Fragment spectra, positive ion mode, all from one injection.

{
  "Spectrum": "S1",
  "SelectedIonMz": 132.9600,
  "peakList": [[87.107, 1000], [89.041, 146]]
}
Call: Reads as inorganic or metal-containing ion. A better scan would help confirm this. (p = 0.78). Retention time: 4.5 min.

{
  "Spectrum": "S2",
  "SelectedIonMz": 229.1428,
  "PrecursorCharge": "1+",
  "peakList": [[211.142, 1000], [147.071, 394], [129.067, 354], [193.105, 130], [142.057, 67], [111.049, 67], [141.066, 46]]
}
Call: Tentative composition C12H21O4+. A better scan would help confirm this. Some main peaks are unassigned, so the spectrum may be mixed. Retention time: 4.5 min.

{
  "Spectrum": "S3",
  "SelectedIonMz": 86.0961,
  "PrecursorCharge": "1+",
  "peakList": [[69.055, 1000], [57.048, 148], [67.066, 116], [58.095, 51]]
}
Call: Tentative composition C5H12N+. A better scan would help confirm this. Some main peaks are unassigned, so the spectrum may be mixed. Retention time: 4.6 min.

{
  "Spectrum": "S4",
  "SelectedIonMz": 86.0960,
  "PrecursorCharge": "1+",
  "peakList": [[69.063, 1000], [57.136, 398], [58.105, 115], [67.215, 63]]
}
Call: Tentative composition C5H12N+. A better scan would help confirm this. Some main peaks are unassigned, so the spectrum may be mixed. Retention time: 4.6 min.

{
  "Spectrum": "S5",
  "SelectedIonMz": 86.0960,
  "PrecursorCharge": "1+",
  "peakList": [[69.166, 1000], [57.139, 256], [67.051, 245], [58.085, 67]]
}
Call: Tentative composition C5H12N+. A better scan would help confirm this. Some main peaks are unassigned, so the spectrum may be mixed. Retention time: 4.6 min.

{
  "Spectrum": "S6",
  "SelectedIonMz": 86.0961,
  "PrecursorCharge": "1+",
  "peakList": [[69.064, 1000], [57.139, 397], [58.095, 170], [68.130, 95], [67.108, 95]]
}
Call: Tentative composition C5H12N+. A better scan would help confirm this. Some main peaks are unassigned, so the spectrum may be mixed. Retention time: 4.7 min.

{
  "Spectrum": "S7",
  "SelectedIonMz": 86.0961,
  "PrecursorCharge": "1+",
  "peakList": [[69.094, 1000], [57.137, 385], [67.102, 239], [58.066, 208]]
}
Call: Mass differences fit C2H4 to 58.066. Tentative composition C5H12N+. A better scan would help confirm this. Some main peaks are unassigned, so the spectrum may be mixed. Retention time: 4.7 min.

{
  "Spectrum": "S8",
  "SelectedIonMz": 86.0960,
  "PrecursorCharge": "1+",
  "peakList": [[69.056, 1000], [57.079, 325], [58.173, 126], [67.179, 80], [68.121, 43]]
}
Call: Tentative composition C5H12N+. A better scan would help confirm this. Retention time: 4.7 min.

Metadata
Organism or sample type: Homo sapiens
Acquired on: LTQ Orbitrap Velos (Thermo Scientific)
Material: maternal plasma
Title: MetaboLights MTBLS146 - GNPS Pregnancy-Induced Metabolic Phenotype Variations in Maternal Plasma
Tags: Homo sapiens
